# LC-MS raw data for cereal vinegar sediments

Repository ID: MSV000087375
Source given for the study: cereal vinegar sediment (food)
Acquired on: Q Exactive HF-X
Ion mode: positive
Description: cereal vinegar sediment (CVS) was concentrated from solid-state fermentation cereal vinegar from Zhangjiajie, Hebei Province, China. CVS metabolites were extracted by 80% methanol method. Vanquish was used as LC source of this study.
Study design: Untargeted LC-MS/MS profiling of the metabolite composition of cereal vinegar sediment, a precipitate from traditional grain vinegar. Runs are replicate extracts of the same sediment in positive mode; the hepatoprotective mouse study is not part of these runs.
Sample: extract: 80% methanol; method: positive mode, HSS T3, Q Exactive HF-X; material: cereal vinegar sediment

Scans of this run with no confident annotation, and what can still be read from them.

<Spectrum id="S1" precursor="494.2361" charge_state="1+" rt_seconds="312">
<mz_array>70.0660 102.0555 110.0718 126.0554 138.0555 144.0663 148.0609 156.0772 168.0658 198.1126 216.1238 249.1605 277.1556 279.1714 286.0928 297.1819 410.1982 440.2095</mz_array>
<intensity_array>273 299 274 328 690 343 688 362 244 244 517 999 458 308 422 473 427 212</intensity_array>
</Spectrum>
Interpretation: By mass alone: 156.0772 C6H10N3O2+, 144.0663 C6H10NO3+, 138.0555 C7H8NO2+, 126.0554 C6H8NO2+, 110.0718 C5H8N3+, 102.0555 C4H8NO2+, 70.0660 C4H8N+. Commonly read as 110.0718 (histidine immonium), 70.0660 (proline immonium), though other structures fit. Formula: undetermined. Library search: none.

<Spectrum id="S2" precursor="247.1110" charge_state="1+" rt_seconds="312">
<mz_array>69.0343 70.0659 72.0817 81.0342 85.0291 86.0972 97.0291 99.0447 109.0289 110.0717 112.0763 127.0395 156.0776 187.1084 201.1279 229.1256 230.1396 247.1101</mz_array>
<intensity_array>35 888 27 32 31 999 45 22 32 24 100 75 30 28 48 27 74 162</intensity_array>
<ann>"" "C4H8N+" "" "" "" "C5H12N+" "C5H5O2+" "" "" "" "C6H10NO+" "C6H7O3+" "" "" "" "" "" "precursor"</ann>
</Spectrum>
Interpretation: Ion formula probably C10H19N2O3S+. Confidence 0.57.
Candidates for C10H18N2O3S [M+H]+, with the chance of each: Prolyl-Methionine, CSCCC(NC(=O)C1CCCN1)C(=O)O 0.20 | something else 0.80

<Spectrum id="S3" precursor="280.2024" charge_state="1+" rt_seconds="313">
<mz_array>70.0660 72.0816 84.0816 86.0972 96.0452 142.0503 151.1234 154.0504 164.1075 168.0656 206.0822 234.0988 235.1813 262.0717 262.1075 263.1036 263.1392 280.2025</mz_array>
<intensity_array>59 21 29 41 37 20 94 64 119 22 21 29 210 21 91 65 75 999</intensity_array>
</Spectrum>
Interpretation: Precursor loses CH3NO to 235.1813. By mass alone: 164.1075 C10H14NO+, 151.1234 C9H15N2+, 96.0452 C5H6NO+, 86.0972 C5H12N+, 84.0816 C5H10N+, 72.0816 C4H10N+, 70.0660 C4H8N+. Commonly read as 86.0972 (leucine or isoleucine immonium), 70.0660 (proline immonium), though other structures fit. Formula: undetermined. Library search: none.

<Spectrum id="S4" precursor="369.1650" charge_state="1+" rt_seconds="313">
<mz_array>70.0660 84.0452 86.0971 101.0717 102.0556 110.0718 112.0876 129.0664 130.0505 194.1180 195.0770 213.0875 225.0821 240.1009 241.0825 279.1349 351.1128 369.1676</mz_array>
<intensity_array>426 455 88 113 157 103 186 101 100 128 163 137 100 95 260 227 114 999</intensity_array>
<ann>"C4H8N+" "C4H6NO+" "C5H12N+" "C4H9N2O+" "C4H8NO2+" "" "" "C5H9N2O2+" "C5H8NO3+" "C11H16NO2+" "C9H11N2O3+" "C9H13N2O4+" "" "C12H16O5+•" "C10H13N2O5+" "C14H19N2O4+ loss of C3H6O3" "" "precursor"</ann>
</Spectrum>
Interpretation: Ion formula probably C17H25N2O7+. Confidence 0.54.

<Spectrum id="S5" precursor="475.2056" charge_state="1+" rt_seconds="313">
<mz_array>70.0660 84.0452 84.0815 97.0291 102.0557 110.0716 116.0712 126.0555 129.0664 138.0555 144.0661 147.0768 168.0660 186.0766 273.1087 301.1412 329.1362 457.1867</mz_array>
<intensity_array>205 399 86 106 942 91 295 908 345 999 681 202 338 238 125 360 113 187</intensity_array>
<ann>"C4H8N+" "C4H6NO+" "C5H10N+" "C5H5O2+" "C4H8NO2+" "C5H8N3+" "C5H10NO2+" "C6H8NO2+" "C5H9N2O2+" "C7H8NO2+" "C6H10NO3+" "C5H11N2O3+" "C8H10NO3+" "C8H12NO4+" "C11H17N2O6+" "C13H21N2O6+" "C14H21N2O7+" ""</ann>
</Spectrum>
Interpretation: The ion is C19H31N4O10+. Likely class: Carboxylic acids and derivatives. Confidence 0.99.
Candidates, with the chance of each: (NAM)-Aq, CC(=O)NC1C(O)OC(CO)C(O)C1OC(C)C(=O)NC(C)C(=O)NC(CCC(=O)O)C(N)=O as [M+H-H2O]+ 0.23 | CC(=O)NC1C2OCC(O2)C(O)C1OC(C)C(=O)NC(C)C(=O)NC(CCC(=O)O)C(N)=O as [M+H]+ (in silico) 0.08 | CC(=O)NC(C=O)C(OC(C)C(=O)NC(C)C(=O)NC(CCC(=O)O)C(N)=O)C(O)C(O)CO as [M+H-H2O]+ 0.03 | something else 0.66

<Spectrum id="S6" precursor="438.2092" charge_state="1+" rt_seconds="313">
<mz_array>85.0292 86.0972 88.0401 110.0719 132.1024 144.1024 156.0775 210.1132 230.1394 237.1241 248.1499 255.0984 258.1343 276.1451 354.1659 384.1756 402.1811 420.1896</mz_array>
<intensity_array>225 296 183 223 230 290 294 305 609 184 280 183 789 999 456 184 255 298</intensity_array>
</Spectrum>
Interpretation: By mass alone: 156.0775 C6H10N3O2+, 144.1024 C7H14NO2+, 132.1024 C6H14NO2+, 110.0719 C5H8N3+, 88.0401 C3H6NO2+, 86.0972 C5H12N+, 85.0292 C4H5O2+. Commonly read as 110.0719 (histidine immonium), 86.0972 (leucine or isoleucine immonium), though other structures fit. Formula: undetermined. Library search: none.

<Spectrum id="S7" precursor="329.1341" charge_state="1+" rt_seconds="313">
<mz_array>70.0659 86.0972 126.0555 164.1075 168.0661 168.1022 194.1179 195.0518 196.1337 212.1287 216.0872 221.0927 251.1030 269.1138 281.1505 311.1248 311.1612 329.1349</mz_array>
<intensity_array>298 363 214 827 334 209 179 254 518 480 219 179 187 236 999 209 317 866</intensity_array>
<ann>"C4H8N+" "C5H12N+" "C6H8NO2+" "C10H14NO+" "C8H10NO3+" "C9H14NO2+" "C11H16NO2+" "" "C11H18NO2+" "C11H18NO3+" "C9H14NO5+" "C11H13N2O3+" "C12H15N2O4+ loss of C2H6O3" "C12H17N2O5+ loss of C2H4O2" "" "C14H19N2O6+ loss of H2O" "" "precursor"</ann>
</Spectrum>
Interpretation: Ion formula probably C14H21N2O7+. May be an in-source fragment. Confidence 0.72.

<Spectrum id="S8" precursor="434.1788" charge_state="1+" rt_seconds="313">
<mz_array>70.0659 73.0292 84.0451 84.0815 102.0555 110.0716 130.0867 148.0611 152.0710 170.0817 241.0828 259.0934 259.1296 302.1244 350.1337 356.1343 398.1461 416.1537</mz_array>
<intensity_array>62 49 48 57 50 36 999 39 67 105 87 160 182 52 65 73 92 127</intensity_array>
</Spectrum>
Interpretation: By mass alone: 170.0817 C8H12NO3+, 152.0710 C8H10NO2+, 130.0867 C6H12NO2+, 102.0555 C4H8NO2+, 84.0815 C5H10N+, 70.0659 C4H8N+. Formula: undetermined. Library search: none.

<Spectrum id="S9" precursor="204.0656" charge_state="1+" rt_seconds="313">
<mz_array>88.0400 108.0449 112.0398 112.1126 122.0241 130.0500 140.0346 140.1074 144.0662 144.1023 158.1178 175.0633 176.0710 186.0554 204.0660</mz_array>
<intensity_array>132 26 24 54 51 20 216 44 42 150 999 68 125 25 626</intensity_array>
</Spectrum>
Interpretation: Ion formula probably C11H10NO3+. The call may need more than this one scan.

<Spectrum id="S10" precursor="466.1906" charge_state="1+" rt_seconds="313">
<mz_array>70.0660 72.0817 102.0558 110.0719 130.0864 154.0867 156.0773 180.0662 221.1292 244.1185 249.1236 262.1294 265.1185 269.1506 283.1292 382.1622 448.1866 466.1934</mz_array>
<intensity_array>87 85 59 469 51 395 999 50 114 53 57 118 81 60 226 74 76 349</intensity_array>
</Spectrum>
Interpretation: By mass alone: 156.0773 C6H10N3O2+, 154.0867 C8H12NO2+, 110.0719 C5H8N3+, 102.0558 C4H8NO2+, 70.0660 C4H8N+. Commonly read as 110.0719 (histidine immonium), though other structures fit. Formula: undetermined. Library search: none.

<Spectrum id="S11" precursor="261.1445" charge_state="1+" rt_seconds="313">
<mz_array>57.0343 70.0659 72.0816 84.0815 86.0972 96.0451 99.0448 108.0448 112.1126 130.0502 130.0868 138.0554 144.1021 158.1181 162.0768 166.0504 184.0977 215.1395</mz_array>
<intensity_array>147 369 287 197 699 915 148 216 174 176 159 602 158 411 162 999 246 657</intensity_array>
<ann>"C3H5O+" "C4H8N+" "C4H10N+" "C5H10N+" "C5H12N+" "C5H6NO+" "C5H7O2+" "C6H6NO+" "C7H14N+" "C5H8NO3+" "C6H12NO2+" "C7H8NO2+" "C7H14NO2+" "C8H16NO2+" "C6H12NO4+ loss of C5H9NO" "C8H8NO3+ loss of C3H13NO2" "C9H14NO3+ loss of C2H7NO2" "C10H19N2O3+ loss of CH2O2"</ann>
</Spectrum>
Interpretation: Ion C11H21N2O5+, likely [M+H]+ of C11H20N2O5; structure open. Likely class: Carboxylic acids and derivatives. Confidence 0.83.

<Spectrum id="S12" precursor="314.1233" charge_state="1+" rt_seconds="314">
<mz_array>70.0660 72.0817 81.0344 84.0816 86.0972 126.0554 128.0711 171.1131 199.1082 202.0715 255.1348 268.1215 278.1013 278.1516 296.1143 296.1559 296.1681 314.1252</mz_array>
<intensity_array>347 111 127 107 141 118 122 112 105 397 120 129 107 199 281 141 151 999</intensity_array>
<ann>"C4H8N+" "C4H10N+" "C5H5O+" "C5H10N+" "C5H12N+" "C6H8NO2+" "C6H10NO2+" "" "" "C8H12NO5+" "" "" "" "" "C14H18NO6+ loss of H2O" "" "" "precursor"</ann>
</Spectrum>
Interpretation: Ion formula probably C14H20NO7+. Confidence 0.72.

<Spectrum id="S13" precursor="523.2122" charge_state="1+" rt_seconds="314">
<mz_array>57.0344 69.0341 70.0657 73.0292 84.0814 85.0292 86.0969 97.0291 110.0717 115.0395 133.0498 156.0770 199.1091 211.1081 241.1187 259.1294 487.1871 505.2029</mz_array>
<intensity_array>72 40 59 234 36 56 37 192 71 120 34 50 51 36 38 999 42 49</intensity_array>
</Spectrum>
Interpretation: By mass alone: 156.0770 C6H10N3O2+, 115.0395 C5H7O3+, 110.0717 C5H8N3+, 97.0291 C5H5O2+, 85.0292 C4H5O2+, 73.0292 C3H5O2+, 70.0657 C4H8N+. Formula: undetermined. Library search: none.

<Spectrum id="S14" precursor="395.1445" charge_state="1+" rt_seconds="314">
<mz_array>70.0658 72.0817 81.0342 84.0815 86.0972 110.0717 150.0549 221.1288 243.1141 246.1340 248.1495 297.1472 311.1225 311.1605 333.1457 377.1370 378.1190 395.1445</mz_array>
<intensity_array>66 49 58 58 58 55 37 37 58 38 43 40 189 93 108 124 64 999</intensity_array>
<ann>"C4H8N+" "C4H10N+" "C5H5O+" "C5H10N+" "C5H12N+" "" "C8H8NO2+" "C12H17N2O2+" "C14H15N2O2+" "" "" "" "" "C15H23N2O5+ loss of C3O3" "C17H21N2O5+ loss of CH2O3" "C18H21N2O7+ loss of H2O" "C18H20NO8+ loss of NH3" "precursor"</ann>
</Spectrum>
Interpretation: Ion formula probably C18H23N2O8+. Confidence 0.56.

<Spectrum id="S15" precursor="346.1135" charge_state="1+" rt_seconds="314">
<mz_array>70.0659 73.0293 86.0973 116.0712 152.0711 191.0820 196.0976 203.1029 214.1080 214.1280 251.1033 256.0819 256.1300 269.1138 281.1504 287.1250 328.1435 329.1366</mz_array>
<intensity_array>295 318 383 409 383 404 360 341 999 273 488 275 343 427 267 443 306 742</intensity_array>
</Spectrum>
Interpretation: By mass alone: 152.0711 C8H10NO2+, 116.0712 C5H10NO2+, 86.0973 C5H12N+, 73.0293 C3H5O2+, 70.0659 C4H8N+. Commonly read as 86.0973 (leucine or isoleucine immonium), 70.0659 (proline immonium), though other structures fit. Formula: undetermined. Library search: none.

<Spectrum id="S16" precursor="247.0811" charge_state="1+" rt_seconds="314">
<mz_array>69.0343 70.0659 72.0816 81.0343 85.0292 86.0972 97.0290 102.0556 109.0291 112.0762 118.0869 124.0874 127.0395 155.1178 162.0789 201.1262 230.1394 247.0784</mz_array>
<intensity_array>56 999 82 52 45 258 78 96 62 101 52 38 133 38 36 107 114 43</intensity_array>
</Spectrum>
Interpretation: By mass alone: 127.0395 C6H7O3+, 112.0762 C6H10NO+, 109.0291 C6H5O2+, 102.0556 C4H8NO2+, 97.0290 C5H5O2+, 81.0343 C5H5O+, 72.0816 C4H10N+, 70.0659 C4H8N+, 69.0343 C4H5O+. Commonly read as 70.0659 (proline immonium), though other structures fit. Formula: undetermined. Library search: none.

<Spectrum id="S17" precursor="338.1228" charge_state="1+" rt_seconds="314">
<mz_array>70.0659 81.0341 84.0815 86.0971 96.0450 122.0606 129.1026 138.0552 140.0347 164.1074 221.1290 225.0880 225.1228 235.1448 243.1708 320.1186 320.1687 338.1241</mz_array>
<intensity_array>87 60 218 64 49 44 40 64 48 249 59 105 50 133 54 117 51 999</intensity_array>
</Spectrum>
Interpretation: By mass alone: 164.1074 C10H14NO+, 140.0347 C6H6NO3+, 138.0552 C7H8NO2+, 129.1026 C6H13N2O+, 122.0606 C7H8NO+, 96.0450 C5H6NO+, 86.0971 C5H12N+, 84.0815 C5H10N+, 81.0341 C5H5O+, 70.0659 C4H8N+. Commonly read as 86.0971 (leucine or isoleucine immonium), 84.0815 (lysine or pipecolate immonium), 70.0659 (proline immonium), though other structures fit. Formula: undetermined. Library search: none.

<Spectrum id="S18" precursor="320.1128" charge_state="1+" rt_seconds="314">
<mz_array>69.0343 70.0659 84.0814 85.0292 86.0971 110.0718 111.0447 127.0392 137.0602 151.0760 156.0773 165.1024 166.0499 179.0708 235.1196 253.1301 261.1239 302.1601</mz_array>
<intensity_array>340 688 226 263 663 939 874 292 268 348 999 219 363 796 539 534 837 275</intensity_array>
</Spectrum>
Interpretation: By mass alone: 156.0773 C6H10N3O2+, 127.0392 C6H7O3+, 111.0447 C6H7O2+, 110.0718 C5H8N3+, 86.0971 C5H12N+, 85.0292 C4H5O2+, 84.0814 C5H10N+, 70.0659 C4H8N+, 69.0343 C4H5O+. Commonly read as 110.0718 (histidine immonium), 86.0971 (leucine or isoleucine immonium), 84.0814 (lysine or pipecolate immonium), though other structures fit. Formula: undetermined. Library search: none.

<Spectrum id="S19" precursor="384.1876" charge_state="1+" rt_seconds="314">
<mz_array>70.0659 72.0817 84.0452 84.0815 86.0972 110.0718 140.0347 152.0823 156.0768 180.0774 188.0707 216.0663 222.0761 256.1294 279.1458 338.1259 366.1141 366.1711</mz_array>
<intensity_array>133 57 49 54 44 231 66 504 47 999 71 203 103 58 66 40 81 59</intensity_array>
<ann>"C4H8N+" "C4H10N+" "C4H6NO+" "C5H10N+" "C5H12N+" "C5H8N3+" "C6H6NO3+" "C7H10N3O+" "C6H10N3O2+" "C8H10N3O2+" "C11H10NO2+" "" "" "C11H18N3O4+" "C13H19N4O3+" "" "" ""</ann>
</Spectrum>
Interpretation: Ion formula probably C16H26N5O6+. Confidence 0.56.

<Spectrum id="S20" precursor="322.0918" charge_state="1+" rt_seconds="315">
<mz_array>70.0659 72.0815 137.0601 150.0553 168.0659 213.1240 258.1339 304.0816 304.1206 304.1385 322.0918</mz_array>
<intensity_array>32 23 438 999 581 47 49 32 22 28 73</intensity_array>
<ann>"" "" "C8H9O2+" "C8H8NO2+" "C8H10NO3+" "" "" "" "" "" "precursor"</ann>
</Spectrum>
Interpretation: Ion formula probably C15H16NO7+. Confidence 0.63.

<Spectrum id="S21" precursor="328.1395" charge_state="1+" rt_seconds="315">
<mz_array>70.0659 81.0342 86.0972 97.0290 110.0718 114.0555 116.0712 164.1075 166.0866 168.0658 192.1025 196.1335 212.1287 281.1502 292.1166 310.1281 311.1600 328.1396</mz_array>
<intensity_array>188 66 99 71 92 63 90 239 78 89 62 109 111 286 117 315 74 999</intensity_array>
<ann>"C4H8N+" "C5H5O+" "C5H12N+" "C5H5O2+" "" "C5H8NO2+" "C5H10NO2+" "C10H14NO+" "C9H12NO2+" "C8H10NO3+" "C11H14NO2+" "C11H18NO2+" "C11H18NO3+" "" "" "" "" "precursor"</ann>
</Spectrum>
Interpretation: Ion formula probably C15H22NO7+. Confidence 0.84.

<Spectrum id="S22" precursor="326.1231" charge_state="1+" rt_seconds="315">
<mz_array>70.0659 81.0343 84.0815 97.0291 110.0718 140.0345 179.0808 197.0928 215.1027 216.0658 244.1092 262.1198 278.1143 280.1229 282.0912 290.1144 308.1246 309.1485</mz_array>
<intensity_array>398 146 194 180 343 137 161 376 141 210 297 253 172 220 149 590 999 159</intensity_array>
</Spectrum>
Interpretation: By mass alone: 140.0345 C6H6NO3+, 110.0718 C5H8N3+, 97.0291 C5H5O2+, 84.0815 C5H10N+, 81.0343 C5H5O+, 70.0659 C4H8N+. Commonly read as 110.0718 (histidine immonium), 84.0815 (lysine or pipecolate immonium), 70.0659 (proline immonium), though other structures fit. Formula: undetermined. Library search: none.

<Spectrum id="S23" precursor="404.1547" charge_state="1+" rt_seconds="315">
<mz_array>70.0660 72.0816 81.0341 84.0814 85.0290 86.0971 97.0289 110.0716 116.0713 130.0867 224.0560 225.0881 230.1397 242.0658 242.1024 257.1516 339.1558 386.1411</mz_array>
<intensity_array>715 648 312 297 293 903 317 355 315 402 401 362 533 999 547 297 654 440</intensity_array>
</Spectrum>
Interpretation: Precursor loses C6H10O5 to 242.1024. By mass alone: 130.0867 C6H12NO2+, 116.0713 C5H10NO2+, 110.0716 C5H8N3+, 97.0289 C5H5O2+, 86.0971 C5H12N+, 85.0290 C4H5O2+, 84.0814 C5H10N+, 81.0341 C5H5O+, 72.0816 C4H10N+, 70.0660 C4H8N+. Commonly read as 110.0716 (histidine immonium), 86.0971 (leucine or isoleucine immonium), 84.0814 (lysine or pipecolate immonium), though other structures fit. Formula: undetermined. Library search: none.

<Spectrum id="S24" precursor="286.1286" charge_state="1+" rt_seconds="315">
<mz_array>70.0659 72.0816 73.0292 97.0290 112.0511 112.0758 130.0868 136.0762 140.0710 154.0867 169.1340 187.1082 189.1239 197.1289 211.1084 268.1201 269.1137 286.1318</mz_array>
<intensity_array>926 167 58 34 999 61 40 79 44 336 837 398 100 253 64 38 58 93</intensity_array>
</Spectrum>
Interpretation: The ion is C13H20NO6+. This ion alone may not settle the call.

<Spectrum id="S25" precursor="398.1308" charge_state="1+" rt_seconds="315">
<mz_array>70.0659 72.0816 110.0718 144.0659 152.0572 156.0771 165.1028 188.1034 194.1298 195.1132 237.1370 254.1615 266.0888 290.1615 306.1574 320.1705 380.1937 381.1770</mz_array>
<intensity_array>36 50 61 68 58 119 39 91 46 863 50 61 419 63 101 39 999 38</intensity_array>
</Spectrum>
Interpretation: By mass alone: 156.0771 C6H10N3O2+, 144.0659 C6H10NO3+, 110.0718 C5H8N3+, 72.0816 C4H10N+. Formula: undetermined. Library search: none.
